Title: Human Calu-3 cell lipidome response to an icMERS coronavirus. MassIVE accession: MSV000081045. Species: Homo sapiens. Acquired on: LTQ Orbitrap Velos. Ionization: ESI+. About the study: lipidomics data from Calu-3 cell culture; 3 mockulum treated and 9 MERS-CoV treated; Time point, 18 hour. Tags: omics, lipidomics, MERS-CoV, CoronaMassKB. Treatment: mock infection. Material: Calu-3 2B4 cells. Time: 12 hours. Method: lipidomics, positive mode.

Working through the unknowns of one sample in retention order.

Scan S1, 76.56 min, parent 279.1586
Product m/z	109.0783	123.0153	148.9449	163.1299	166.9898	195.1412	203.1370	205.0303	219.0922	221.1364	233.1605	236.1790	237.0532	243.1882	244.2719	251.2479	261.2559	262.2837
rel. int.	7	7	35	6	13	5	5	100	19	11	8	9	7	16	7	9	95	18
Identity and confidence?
Ion formula C16H23O4+; adduct and structure open. A better scan would help confirm this. Some main peaks are unassigned, so the spectrum may be mixed.

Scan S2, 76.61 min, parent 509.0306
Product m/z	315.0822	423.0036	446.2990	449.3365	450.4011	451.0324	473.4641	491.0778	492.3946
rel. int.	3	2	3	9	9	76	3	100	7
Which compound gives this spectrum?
Likely inorganic or metal-containing ion. A better scan would help confirm this. Estimated probability 0.78.

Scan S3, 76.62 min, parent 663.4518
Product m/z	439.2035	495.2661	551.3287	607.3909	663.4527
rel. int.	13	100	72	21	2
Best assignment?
Tentatively Tris(2,4-di-tert-butylphenyl)phosphate, CC(C)(C)c1ccc(OP(=O)(Oc2ccc(C(C)(C)C)cc2C(C)(C)C)Oc2ccc(C(C)(C)C)cc2C(C)(C)C)c(C(C)(C)C)c1 (C42H63O4P, [M+H]+). Class: Organic phosphoric acids and derivatives. Estimated probability 0.54.
Ranked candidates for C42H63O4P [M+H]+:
  Tris(2,4-di-tert-butylphenyl)phosphate, CC(C)(C)c1ccc(OP(=O)(Oc2ccc(C(C)(C)C)cc2C(C)(C)C)Oc2ccc(C(C)(C)C)cc2C(C)(C)C)c(C(C)(C)C)c1, p=0.54
  tris(3,5-ditert-butylphenyl) phosphate, CC(C)(C)c1cc(OP(=O)(Oc2cc(C(C)(C)C)cc(C(C)(C)C)c2)Oc2cc(C(C)(C)C)cc(C(C)(C)C)c2)cc(C(C)(C)C)c1, p=0.04
  not listed, p=0.42
Peak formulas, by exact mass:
  663.4527 C42H64O4P+ (precursor)
  607.3909 C38H56O4P+ loss of C4H8
  551.3287 C34H48O4P+
  495.2661 C30H40O4P+
  439.2035 C26H32O4P+

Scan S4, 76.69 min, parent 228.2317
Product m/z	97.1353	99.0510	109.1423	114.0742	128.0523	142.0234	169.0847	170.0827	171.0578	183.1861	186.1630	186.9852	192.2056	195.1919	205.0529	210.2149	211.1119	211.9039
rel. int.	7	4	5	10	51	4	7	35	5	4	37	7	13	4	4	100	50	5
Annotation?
Tentative composition C14H30NO+. A better scan would help confirm this. Some main peaks are unassigned, so the spectrum may be mixed.

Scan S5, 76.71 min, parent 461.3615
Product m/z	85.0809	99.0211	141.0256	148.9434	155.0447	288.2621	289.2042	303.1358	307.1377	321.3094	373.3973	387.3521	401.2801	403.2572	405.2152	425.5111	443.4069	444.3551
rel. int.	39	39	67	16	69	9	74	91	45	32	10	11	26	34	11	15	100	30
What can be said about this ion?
Tentative composition C29H49O4+. A better scan would help confirm this. Some main peaks are unassigned, so the spectrum may be mixed.

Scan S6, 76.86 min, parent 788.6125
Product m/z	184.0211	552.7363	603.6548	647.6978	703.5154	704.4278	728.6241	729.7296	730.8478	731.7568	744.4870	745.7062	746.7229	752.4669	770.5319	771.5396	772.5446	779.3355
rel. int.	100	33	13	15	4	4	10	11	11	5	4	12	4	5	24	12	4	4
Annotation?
Tentative composition C44H87NO8P+. A better scan would help confirm this.

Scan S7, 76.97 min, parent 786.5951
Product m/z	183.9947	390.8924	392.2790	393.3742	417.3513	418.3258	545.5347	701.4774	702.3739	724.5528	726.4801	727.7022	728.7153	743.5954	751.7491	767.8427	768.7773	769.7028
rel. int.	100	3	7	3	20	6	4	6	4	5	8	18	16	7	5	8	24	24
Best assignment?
Tentative composition C44H85NO8P+. A better scan would help confirm this. Estimated probability 0.70.
Peak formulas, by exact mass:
  743.5954 C43H84O7P+ loss of HNCO
  392.2790 C23H38NO4+

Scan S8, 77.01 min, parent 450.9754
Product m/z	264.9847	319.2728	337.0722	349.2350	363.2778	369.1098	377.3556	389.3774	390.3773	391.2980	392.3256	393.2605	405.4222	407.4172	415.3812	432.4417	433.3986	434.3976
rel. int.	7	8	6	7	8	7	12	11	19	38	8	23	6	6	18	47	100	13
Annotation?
Likely inorganic or metal-containing ion. A better scan would help confirm this. Estimated probability 0.78.

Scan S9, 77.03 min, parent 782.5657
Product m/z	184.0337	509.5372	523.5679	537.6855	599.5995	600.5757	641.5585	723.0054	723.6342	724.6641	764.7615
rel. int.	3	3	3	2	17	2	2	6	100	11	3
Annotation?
Ion formula C42H82NNaO8P+; adduct and structure open. A better scan would help confirm this. Some main peaks are unassigned, so the spectrum may be mixed.

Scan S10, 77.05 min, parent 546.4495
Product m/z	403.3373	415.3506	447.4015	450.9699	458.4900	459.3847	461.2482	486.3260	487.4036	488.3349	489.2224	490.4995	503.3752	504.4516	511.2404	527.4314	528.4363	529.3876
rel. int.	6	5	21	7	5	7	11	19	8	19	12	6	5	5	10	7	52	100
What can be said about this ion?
Tentative composition C34H60NO4+.

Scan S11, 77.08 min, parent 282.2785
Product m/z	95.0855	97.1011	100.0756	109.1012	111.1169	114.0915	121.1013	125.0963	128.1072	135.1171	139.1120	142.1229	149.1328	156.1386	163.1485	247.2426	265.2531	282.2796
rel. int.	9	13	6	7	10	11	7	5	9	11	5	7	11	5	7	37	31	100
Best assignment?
A weak lead: FA 18:1 amide, C18H35NO, [M+H]+. Estimated probability 0.61.
Peak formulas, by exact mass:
  282.2796 C18H36NO+ (precursor)
  265.2531 C18H33O+ loss of NH3
  247.2426 C18H31+ loss of H2O + NH3
  156.1386 C9H18NO+
  149.1328 C11H17+
  142.1229 C8H16NO+
  139.1120 C9H15O+
  135.1171 C10H15+
  128.1072 C7H14NO+
  125.0963 C8H13O+
  121.1013 C9H13+
  114.0915 C6H12NO+
  111.1169 C8H15+
  109.1012 C8H13+
  100.0756 C5H10NO+
  97.1011 C7H13+
  95.0855 C7H11+

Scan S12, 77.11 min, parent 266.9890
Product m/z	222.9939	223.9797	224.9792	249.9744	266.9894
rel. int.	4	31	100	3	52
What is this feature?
Likely inorganic or metal-containing ion. Estimated probability 0.80.

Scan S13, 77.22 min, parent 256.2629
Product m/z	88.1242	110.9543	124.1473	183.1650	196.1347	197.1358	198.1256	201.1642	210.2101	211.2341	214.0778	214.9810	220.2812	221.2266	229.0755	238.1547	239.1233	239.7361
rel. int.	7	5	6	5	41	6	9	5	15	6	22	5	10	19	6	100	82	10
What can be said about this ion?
Tentative composition C16H34NO+. Some main peaks are unassigned, so the spectrum may be mixed.

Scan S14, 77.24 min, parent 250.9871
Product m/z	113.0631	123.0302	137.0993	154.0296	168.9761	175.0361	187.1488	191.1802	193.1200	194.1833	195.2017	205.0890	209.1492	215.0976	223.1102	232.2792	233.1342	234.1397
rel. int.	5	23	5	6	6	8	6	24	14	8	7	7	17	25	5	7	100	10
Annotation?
Likely inorganic or metal-containing ion. A better scan would help confirm this. Estimated probability 0.78.

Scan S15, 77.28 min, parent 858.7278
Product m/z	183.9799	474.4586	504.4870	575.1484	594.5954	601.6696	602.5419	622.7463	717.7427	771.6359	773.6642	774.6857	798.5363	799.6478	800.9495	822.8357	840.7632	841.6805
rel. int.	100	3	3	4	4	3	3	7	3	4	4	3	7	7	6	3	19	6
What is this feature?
Tentative composition C50H101NO7P+. This ion alone may not settle the call.

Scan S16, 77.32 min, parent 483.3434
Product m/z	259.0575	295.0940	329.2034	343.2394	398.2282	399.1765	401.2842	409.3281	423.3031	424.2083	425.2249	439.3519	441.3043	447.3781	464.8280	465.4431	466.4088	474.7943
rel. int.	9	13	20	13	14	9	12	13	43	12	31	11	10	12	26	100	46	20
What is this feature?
Ion formula C29H48NaO4+; adduct and structure open. This ion alone may not settle the call.

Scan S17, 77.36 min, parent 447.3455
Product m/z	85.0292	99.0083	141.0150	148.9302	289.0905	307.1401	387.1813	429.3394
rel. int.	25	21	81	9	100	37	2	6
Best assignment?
Tentative composition C28H47O4+. A better scan would help confirm this. Some main peaks are unassigned, so the spectrum may be mixed.

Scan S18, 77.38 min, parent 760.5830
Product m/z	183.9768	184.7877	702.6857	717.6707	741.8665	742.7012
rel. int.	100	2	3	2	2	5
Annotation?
Tentative composition C42H83NO8P+. Class: Glycerophospholipids. Estimated probability 0.87.

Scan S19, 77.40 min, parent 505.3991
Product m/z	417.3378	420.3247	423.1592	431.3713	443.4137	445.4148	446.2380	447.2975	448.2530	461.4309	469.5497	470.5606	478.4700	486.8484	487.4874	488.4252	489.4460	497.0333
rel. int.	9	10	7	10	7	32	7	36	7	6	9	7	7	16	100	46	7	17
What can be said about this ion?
Tentative composition C30H53N2O4+. A better scan would help confirm this.

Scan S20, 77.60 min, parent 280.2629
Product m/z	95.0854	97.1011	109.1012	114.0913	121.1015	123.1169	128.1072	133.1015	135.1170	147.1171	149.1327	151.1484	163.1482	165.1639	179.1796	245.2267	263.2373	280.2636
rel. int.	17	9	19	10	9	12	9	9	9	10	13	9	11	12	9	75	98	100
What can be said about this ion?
C18H34NO+; most likely C18H33NO as [M+H]+. No structure assigned. Class: Fatty Acyls. Estimated probability 0.88.
Peak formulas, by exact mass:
  280.2636 C18H34NO+ (precursor)
  263.2373 C18H31O+ loss of NH3
  245.2267 C18H29+ loss of H2O + NH3
  179.1796 C13H23+
  165.1639 C12H21+
  163.1482 C12H19+
  151.1484 C11H19+
  149.1327 C11H17+
  147.1171 C11H15+
  135.1170 C10H15+
  133.1015 C10H13+
  128.1072 C7H14NO+
  123.1169 C9H15+
  121.1015 C9H13+
  114.0913 C6H12NO+
  109.1012 C8H13+
  97.1011 C7H13+
  95.0854 C7H11+

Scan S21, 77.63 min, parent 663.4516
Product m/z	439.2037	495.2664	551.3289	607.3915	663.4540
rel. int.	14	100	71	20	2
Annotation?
Tentatively Tris(2,4-di-tert-butylphenyl)phosphate, CC(C)(C)c1ccc(OP(=O)(Oc2ccc(C(C)(C)C)cc2C(C)(C)C)Oc2ccc(C(C)(C)C)cc2C(C)(C)C)c(C(C)(C)C)c1 (C42H63O4P, [M+H]+). Class: Organic phosphoric acids and derivatives. Estimated probability 0.54.
Ranked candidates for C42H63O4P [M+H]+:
  Tris(2,4-di-tert-butylphenyl)phosphate, CC(C)(C)c1ccc(OP(=O)(Oc2ccc(C(C)(C)C)cc2C(C)(C)C)Oc2ccc(C(C)(C)C)cc2C(C)(C)C)c(C(C)(C)C)c1, p=0.54
  tris(3,5-ditert-butylphenyl) phosphate, CC(C)(C)c1cc(OP(=O)(Oc2cc(C(C)(C)C)cc(C(C)(C)C)c2)Oc2cc(C(C)(C)C)cc(C(C)(C)C)c2)cc(C(C)(C)C)c1, p=0.04
  not listed, p=0.42
Peak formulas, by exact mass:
  663.4540 C42H64O4P+ (precursor)
  607.3915 C38H56O4P+ loss of C4H8
  551.3289 C34H48O4P+
  495.2664 C30H40O4P+
  439.2037 C26H32O4P+

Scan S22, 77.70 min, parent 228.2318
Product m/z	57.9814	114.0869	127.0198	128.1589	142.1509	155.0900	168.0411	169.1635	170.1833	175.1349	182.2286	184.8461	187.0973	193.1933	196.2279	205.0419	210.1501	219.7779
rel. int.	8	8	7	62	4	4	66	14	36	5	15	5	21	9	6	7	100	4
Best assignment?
Tentative composition C14H30NO+. A better scan would help confirm this. Some main peaks are unassigned, so the spectrum may be mixed.

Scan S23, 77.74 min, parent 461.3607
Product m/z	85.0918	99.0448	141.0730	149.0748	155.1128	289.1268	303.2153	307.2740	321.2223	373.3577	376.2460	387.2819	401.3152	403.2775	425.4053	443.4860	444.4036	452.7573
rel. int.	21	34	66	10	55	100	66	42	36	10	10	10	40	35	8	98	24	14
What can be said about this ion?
Tentative composition C29H49O4+. A better scan would help confirm this. Some main peaks are unassigned, so the spectrum may be mixed.

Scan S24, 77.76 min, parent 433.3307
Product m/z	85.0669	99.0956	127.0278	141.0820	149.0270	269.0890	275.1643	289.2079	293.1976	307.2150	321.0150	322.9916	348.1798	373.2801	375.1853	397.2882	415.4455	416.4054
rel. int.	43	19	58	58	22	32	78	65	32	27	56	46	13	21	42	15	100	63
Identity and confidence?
Tentative composition C27H45O4+. A better scan would help confirm this. Some main peaks are unassigned, so the spectrum may be mixed.

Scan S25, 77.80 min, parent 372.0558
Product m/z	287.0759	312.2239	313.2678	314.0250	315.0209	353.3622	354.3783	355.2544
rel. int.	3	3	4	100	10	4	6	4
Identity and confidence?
Likely inorganic or metal-containing ion. A better scan would help confirm this. Estimated probability 0.77.
